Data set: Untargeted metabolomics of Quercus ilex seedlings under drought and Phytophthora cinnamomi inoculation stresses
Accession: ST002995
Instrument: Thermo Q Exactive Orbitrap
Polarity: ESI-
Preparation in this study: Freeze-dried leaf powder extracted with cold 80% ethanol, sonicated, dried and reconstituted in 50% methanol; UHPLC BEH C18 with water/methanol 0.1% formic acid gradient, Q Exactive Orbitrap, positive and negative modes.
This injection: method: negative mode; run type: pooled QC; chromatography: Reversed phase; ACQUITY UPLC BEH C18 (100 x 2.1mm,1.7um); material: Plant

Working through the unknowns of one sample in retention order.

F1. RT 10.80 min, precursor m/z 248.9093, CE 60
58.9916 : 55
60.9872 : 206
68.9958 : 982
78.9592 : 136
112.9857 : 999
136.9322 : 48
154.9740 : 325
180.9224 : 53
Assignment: Reads as inorganic or metal-containing ion. Confidence 0.80. The spectrum may be mixed.

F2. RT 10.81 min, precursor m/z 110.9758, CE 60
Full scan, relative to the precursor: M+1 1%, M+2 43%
78.9591 : 37
79.9575 : 548
80.9652 : 53 [HO3S- loss of CH2O]
95.9524 : 111
110.9759 : 999 [precursor]
Assignment: Likely Methyl bisulfate, COS(=O)(=O)O (CH4O4S, [M-H]-). Class: Organic sulfuric acids and derivatives. Confidence 0.81.
Candidates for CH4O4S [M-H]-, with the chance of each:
Methyl bisulfate, COS(=O)(=O)O, p=0.81
other, p=0.19

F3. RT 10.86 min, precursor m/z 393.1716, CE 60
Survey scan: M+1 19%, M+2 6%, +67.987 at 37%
79.9574 : 126
96.9602 : 31
119.0503 : 225 [C8H7O-]
170.0046 : 47
183.0123 : 999 [C8H7O3S-]
184.0175 : 55
197.0280 : 239 [C9H9O3S-]
198.0353 : 43
325.1845 : 899 [C18H29O3S- loss of CHNaO2]
326.1890 : 78
Assignment: C19H30NaO5S-; most likely C18H30O3S as [M-H+HCOONa]-. No structure assigned. This ion alone may not settle the call. Confidence 0.80.

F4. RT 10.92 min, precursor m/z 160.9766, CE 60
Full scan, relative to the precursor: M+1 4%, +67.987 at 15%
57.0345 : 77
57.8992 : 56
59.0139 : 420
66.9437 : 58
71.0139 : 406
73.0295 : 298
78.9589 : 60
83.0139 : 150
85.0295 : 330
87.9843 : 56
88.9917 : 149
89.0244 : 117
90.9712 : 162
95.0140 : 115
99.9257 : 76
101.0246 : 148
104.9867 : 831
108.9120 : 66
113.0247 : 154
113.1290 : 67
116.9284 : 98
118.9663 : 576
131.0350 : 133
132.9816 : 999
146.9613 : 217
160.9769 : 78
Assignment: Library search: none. Formula: undetermined. Neutral losses: CO to 132.9816, C2H2O to 118.9663.

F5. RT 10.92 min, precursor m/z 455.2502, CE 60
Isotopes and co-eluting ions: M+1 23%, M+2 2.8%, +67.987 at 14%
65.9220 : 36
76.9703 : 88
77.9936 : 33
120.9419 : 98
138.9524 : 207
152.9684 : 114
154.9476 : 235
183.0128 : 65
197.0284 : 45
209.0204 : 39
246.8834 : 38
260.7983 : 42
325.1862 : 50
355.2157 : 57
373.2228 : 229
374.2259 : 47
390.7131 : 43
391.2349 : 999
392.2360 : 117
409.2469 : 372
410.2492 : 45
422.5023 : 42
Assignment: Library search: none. Tentative formulas, best first: C21H35N4O7-, score 0.09. Neutral losses: CH2O2 + H2O to 391.2349.

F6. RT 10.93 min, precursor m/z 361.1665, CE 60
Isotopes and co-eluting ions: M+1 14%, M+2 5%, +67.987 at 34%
79.9574 : 64
96.9602 : 999 [HO4S-]
293.1796 : 411 [C14H29O4S- loss of CHNaO2]
Assignment: C15H30NaO6S-; most likely C14H30O4S as [M-H+HCOONa]-. No structure assigned. Class: Organic sulfuric acids and derivatives. This ion alone may not settle the call. Confidence 0.85.

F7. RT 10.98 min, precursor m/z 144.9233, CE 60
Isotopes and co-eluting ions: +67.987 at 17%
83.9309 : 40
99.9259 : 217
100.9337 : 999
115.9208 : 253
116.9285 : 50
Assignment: Reads as inorganic or metal-containing ion. Confidence 0.80.

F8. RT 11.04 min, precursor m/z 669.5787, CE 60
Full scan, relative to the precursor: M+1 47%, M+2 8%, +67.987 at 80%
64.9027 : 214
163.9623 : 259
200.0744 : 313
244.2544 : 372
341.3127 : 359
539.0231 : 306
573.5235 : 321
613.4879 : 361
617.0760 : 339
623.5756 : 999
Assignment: Tentative composition C39H77N2O6-. Some main peaks are unassigned, so the spectrum may be mixed.

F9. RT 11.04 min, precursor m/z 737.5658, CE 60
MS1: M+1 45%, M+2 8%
68.9958 : 999 [CH2NaO2-]
112.9857 : 592 [C2H2NaO4-]
Assignment: Tentative composition C40H78N2NaO8-. This ion alone may not settle the call. Confidence 0.71.

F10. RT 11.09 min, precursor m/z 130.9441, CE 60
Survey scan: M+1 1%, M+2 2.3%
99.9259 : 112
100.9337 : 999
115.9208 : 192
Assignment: Reads as inorganic or metal-containing ion. Confidence 0.80.

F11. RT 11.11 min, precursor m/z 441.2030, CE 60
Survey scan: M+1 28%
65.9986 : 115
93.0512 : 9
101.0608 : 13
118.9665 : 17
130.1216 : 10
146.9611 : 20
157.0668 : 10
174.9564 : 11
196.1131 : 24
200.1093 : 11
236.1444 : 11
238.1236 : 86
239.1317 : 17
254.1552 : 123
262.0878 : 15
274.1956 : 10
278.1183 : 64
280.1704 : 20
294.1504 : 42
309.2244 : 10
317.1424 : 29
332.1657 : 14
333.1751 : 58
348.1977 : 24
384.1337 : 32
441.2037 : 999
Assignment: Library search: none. Tentative formulas, best first: C24H29N2O6-, score 0.87. Assuming C24H29N2O6-: fragment formulas: 348.1977 C23H26NO2-, 332.1657 C22H22NO2-, 294.1504 C19H20NO2-, 280.1704 C19H22NO-, 278.1183 C18H16NO2-, 262.0878 C17H12NO2-, 254.1552 C17H20NO-, 238.1236 C16H16NO-, 236.1444 C17H18N-, 196.1131 C14H14N-, 157.0668 C11H9O-, 101.0608 C5H9O2-, 65.9986 C3NO-. Neutral losses: C8H13NO5 to 238.1236.

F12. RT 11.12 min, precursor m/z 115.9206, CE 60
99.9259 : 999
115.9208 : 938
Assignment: Reads as inorganic or metal-containing ion. Confidence 0.80.

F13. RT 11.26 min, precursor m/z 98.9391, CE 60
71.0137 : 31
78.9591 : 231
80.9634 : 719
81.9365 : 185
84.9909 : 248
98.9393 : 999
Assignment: Reads as inorganic or metal-containing ion. Confidence 0.80.

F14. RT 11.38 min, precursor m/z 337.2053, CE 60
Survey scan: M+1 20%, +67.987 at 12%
79.9574 : 260
95.9524 : 115
96.9602 : 999 [HO4S-]
337.2058 : 509 [precursor]
Assignment: Likely 2-tetradecoxyethyl hydrogen sulfate, CCCCCCCCCCCCCCOCCOS(=O)(=O)O or a close isomer (C16H34O5S, [M-H]-). Class: Organic sulfuric acids and derivatives. Confidence 0.79.
Candidates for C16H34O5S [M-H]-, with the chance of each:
2-tetradecoxyethyl hydrogen sulfate, CCCCCCCCCCCCCCOCCOS(=O)(=O)O, p=0.79
other, p=0.21

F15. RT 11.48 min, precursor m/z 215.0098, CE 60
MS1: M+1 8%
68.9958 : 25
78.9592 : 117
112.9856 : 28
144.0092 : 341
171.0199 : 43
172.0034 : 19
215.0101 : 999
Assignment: Tentative composition C10H3N2O4-. This spectrum alone may not be enough to confirm it. Confidence 0.84.
Candidates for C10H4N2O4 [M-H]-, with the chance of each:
pyrrolo[3,4-f]isoindole-1,3,5,7-tetrone, O=c1[nH]c(=O)c2cc3c(=O)[nH]c(=O)c3cc12, p=0.31
pyrrolo[3,4-e]isoindole-1,3,6,8-tetrone, O=c1[nH]c(=O)c2c1ccc1c(=O)[nH]c(=O)c12, p=0.06
[1,3]oxazino[4,5-g][3,1]benzoxazine-4,9-dione, O=c1ocnc2cc3c(=O)ocnc3cc12, p=0.04
3,5-diiminofuro[3,4-f][2]benzofuran-1,7-dione, N=c1oc(=O)c2cc3c(=O)oc(=N)c3cc12, p=0.04
other, p=0.55

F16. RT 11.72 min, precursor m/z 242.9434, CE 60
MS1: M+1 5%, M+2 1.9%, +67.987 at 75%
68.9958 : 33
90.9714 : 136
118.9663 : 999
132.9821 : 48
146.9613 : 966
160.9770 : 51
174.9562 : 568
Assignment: Reads as inorganic or metal-containing ion. Confidence 0.80.
